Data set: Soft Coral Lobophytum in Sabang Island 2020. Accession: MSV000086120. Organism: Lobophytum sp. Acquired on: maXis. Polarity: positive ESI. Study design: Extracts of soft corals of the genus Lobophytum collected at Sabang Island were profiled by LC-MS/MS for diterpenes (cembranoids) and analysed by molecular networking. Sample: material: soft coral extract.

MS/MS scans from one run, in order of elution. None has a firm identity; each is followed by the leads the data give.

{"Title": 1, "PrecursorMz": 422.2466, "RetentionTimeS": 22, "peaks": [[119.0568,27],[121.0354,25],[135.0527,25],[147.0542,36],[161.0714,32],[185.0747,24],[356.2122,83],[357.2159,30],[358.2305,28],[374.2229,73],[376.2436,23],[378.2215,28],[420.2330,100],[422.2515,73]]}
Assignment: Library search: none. No confident formula. Neutral losses: CH2O2 + H2O to 358.2305.

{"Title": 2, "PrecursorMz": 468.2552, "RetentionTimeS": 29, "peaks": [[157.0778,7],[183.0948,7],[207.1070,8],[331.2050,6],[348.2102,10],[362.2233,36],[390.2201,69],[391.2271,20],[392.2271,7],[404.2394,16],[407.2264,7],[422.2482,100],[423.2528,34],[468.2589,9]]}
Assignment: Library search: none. No confident formula. Neutral losses: CH2O2 to 422.2482, CH2O2 + H2O to 404.2394.

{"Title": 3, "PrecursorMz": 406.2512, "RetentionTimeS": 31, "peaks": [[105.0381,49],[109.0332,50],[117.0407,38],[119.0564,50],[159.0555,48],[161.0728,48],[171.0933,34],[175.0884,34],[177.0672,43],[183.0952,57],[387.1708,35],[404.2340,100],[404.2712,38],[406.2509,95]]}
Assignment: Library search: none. No confident formula.

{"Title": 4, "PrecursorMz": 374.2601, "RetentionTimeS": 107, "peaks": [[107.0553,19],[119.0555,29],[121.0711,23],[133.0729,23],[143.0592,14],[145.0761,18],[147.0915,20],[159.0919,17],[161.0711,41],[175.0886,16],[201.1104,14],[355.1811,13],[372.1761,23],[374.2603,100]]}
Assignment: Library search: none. No confident formula. Fragments with one fitting formula: 145.0761 C9H9N2+.

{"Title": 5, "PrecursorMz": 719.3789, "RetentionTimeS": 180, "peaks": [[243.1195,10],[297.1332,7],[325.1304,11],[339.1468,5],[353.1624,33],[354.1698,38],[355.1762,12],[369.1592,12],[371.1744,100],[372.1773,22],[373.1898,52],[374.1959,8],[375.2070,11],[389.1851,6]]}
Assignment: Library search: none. Ranked ion formulas (unconfirmed): C34H59N2O12S+ 0.20.

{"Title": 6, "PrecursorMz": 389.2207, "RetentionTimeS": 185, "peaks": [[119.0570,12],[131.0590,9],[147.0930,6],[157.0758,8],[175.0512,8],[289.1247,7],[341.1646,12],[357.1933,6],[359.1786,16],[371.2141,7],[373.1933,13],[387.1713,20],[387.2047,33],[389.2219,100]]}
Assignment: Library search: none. No confident formula. Neutral losses: CH4O to 357.1933. Fragments with one fitting formula: 157.0758 C10H9N2+.

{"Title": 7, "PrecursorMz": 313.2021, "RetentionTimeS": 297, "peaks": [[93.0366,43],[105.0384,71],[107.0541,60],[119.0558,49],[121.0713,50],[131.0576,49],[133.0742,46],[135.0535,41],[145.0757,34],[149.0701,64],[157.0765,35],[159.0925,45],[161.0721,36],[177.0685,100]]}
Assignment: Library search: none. No confident formula. Fragments with one fitting formula: 157.0765 C10H9N2+, 145.0757 C9H9N2+.

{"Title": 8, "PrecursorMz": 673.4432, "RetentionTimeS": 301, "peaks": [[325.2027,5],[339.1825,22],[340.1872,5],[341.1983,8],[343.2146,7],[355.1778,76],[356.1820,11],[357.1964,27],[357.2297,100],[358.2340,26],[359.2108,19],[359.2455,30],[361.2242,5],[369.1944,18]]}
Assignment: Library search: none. Ranked ion formulas (unconfirmed): C38H61N2O8+ 0.36.

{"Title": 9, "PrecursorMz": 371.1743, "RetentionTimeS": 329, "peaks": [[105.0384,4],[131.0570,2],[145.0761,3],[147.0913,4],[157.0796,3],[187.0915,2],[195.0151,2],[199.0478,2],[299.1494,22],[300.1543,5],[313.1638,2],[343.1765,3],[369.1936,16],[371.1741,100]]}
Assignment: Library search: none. No confident formula. Fragments with one fitting formula: 145.0761 C9H9N2+.

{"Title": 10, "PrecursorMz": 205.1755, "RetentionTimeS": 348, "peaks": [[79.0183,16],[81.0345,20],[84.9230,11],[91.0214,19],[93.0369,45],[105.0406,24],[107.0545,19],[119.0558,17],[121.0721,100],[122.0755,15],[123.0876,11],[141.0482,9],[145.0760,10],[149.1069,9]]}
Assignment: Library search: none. No confident formula.

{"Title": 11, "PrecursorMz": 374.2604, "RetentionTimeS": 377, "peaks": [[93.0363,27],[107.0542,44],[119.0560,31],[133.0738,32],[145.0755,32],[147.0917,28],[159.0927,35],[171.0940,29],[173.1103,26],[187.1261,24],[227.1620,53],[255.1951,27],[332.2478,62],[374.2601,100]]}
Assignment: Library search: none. No confident formula.

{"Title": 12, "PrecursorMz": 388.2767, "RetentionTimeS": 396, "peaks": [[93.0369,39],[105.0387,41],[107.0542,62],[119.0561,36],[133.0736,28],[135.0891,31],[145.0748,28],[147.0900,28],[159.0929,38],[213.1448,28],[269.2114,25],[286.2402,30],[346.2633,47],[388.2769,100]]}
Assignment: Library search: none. No confident formula.

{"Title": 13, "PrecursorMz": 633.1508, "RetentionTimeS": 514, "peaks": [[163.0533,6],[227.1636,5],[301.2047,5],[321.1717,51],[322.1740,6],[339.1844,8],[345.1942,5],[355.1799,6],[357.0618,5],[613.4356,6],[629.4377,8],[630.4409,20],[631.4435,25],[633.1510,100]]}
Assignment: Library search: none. No confident formula.

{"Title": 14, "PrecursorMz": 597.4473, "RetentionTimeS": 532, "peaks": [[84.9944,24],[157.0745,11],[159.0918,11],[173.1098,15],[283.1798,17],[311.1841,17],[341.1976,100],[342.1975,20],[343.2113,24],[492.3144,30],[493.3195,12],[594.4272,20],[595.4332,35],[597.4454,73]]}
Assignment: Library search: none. No confident formula.

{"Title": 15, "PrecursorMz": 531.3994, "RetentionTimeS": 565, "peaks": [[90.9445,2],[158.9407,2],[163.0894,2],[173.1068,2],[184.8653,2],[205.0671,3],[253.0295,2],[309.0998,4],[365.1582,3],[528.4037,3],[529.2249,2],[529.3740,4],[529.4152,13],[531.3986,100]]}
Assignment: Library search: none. No confident formula. Fragments with one fitting formula: 173.1068 C11H13N2+.

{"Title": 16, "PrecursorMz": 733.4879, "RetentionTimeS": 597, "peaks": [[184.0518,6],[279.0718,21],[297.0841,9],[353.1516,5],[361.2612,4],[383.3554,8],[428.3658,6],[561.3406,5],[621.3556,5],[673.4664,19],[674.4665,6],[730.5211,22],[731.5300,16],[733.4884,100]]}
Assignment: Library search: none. No confident formula. Neutral losses: C2H4O2 to 673.4664.

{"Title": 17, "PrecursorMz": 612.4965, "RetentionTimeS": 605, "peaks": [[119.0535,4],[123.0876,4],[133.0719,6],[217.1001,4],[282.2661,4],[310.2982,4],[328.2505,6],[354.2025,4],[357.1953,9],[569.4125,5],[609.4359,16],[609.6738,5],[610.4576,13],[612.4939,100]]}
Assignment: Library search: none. No confident formula.

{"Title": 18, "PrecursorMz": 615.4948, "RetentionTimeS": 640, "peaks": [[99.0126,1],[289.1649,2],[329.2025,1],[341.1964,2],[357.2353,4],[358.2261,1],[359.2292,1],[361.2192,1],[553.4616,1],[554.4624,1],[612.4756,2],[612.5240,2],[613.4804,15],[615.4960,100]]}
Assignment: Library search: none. Ranked ion formulas (unconfirmed): C34H67N2O7+ 0.09.

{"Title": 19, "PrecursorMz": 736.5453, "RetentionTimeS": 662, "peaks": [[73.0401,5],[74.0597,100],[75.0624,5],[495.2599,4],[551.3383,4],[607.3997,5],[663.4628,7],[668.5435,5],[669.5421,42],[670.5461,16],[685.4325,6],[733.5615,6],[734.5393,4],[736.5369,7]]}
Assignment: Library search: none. No confident formula. Fragments with one fitting formula: 74.0597 C3H8NO+, 73.0401 C2H5N2O+.

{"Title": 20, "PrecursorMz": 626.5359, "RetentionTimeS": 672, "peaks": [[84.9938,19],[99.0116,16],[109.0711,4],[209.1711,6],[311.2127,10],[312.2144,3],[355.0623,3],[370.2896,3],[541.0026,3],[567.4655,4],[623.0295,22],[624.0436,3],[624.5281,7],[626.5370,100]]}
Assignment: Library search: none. No confident formula.

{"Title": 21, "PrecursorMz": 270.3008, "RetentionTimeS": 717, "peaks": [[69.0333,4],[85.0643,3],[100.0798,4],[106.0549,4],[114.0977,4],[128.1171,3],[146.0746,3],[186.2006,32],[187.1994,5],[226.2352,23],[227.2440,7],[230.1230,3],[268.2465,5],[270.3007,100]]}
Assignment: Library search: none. No confident formula. Fragments with one fitting formula: 69.0333 C4H5O+.

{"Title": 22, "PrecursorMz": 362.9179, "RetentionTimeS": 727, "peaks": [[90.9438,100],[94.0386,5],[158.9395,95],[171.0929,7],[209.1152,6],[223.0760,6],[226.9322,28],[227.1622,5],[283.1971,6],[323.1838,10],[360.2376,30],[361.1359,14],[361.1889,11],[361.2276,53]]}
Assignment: Likely inorganic or metal-containing ion. Confidence 0.80.
